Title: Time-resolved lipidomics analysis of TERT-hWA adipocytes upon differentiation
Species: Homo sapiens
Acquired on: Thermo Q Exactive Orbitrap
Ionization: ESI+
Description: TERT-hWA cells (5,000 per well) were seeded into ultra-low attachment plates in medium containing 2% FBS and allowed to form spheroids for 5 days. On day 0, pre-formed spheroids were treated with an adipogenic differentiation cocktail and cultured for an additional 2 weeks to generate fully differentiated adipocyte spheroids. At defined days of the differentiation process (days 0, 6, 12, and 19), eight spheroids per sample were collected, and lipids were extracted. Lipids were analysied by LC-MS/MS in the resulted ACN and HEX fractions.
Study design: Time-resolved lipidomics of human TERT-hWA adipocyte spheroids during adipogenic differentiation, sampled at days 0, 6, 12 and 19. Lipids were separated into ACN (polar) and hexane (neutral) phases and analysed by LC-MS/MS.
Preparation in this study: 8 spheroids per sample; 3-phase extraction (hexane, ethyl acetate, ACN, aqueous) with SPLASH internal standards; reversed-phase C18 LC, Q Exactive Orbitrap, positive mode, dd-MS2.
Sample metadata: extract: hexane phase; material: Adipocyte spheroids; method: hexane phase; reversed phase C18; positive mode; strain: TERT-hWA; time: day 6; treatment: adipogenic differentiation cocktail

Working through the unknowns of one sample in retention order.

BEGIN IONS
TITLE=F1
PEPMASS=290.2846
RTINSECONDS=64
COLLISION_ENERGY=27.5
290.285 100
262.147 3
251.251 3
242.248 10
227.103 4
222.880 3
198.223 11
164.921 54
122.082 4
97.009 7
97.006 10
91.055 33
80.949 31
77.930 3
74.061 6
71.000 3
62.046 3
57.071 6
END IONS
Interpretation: Low-mass fragments fit 91.055 C7H7+. Possible markers: 91.055 (benzyl or tropylium). No confident formula. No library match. The spectrum may be mixed.

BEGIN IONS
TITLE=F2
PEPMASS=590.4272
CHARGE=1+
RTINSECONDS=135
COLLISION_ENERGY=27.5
291.232 48 C19H31O2+
273.222 7 C19H29O+
247.206 31 C17H27O+
209.118 7 C12H17O3+
177.113 22
165.091 14 C10H13O2+
164.921 7
163.112 5 C11H15O+
149.117 14 C7H17O3+
147.081 13 C10H11O+
133.086 86
131.071 7 C6H11O3+
121.123 4
121.065 16 C8H9O+
107.071 11 C4H11O3+
97.009 6
89.060 100
87.045 18 C4H7O2+
85.102 24 C6H13+
71.086 44 C5H11+
69.071 6 C5H9+
57.071 16 C4H9+
END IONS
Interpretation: [M+NH4]+ of C31H56O9; a weak lead is CCCCCCCCCc1ccc(OCCOCCOCCOCCOCCOCCOCCOCCO)cc1 or something close to it. Likely class: Phenol ethers. (p = 0.53).
Ranked candidates for C31H56O9 [M+NH4]+: CCCCCCCCCc1ccc(OCCOCCOCCOCCOCCOCCOCCOCCO)cc1 (42%); CCCCCCC(C)(C)c1ccc(OCCOCCOCCOCCOCCOCCOCCOCCO)cc1 (7%); CCC(C)CCC(CC)c1ccc(OCCOCCOCCOCCOCCOCCOCCOCCO)cc1 (3%); something else (48%)

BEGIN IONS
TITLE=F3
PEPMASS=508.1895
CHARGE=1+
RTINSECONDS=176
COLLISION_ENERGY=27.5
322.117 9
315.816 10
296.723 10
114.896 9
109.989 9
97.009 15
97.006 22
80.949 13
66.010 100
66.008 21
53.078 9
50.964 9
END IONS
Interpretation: No confident formula. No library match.

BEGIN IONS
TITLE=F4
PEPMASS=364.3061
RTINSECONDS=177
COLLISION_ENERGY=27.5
306.852 34
291.277 4
252.051 7
179.092 29 C7H15O5+
164.921 21
151.097 26 C6H15O4+
147.065 5 C6H11O4+
119.071 12 C5H11O3+
117.055 100 C5H9O3+
107.071 9 C4H11O3+
97.007 13
90.977 20
89.060 17
85.102 6 C6H13+
82.946 7
80.949 6
73.029 15 C3H5O2+
71.086 6 C5H11+
66.041 15
66.039 17
59.050 9 C3H7O+
57.071 10 C4H9+
END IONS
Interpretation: [M+NH4]+ of C19H38O5; a weak lead is methyl 2-[2-(2-dodecoxyethoxy)ethoxy]acetate, CCCCCCCCCCCCOCCOCCOCC(=O)OC or something close to it. (p = 0.52) The spectrum may be mixed.
Ranked candidates for C19H38O5 [M+NH4]+: methyl 2-[2-(2-dodecoxyethoxy)ethoxy]acetate, CCCCCCCCCCCCOCCOCCOCC(=O)OC (52%); something else (48%)

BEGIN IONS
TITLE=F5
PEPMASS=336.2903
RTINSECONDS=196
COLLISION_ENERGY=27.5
319.286 5
273.222 3
255.211 2
199.149 3
164.921 5
151.097 75
149.118 15
133.086 35
113.133 2
107.071 16
99.117 4
97.102 2
97.008 5
90.977 4
89.060 100
87.081 5 C5H11O+
85.102 18 C6H13+
85.065 3
80.949 14
71.086 25 C5H11+
69.071 4
57.071 29 C4H9+
END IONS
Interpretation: C21H38NO2+; most likely C21H34O2 as [M+NH4]+. No structure assigned. (p = 0.74) The spectrum may be mixed.

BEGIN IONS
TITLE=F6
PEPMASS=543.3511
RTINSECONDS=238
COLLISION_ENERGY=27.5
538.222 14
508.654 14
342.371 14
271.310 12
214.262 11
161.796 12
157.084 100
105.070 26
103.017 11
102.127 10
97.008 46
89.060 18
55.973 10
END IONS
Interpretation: Low-mass fragments fit 105.070 C8H9+, 89.060 C4H9O2+. Possible markers: 89.060 (polyethylene glycol unit). No confident formula. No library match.

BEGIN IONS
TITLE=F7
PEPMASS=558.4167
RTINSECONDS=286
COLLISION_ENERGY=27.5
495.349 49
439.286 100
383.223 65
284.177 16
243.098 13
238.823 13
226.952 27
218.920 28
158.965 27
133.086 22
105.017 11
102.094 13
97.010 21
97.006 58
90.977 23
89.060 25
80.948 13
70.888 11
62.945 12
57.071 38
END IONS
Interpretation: Low-mass fragments fit 133.086 C6H13O3+, 89.060 C4H9O2+. Possible markers: 133.086 (polyethylene glycol unit), 89.060 (polyethylene glycol unit). No confident formula. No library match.

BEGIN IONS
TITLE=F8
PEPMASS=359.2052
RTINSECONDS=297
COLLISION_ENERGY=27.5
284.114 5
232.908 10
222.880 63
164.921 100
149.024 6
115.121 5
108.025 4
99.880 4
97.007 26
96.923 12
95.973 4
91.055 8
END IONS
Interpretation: Low-mass fragments fit 149.024 C8H5O3+, 91.055 C7H7+. No confident formula. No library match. The spectrum may be mixed.
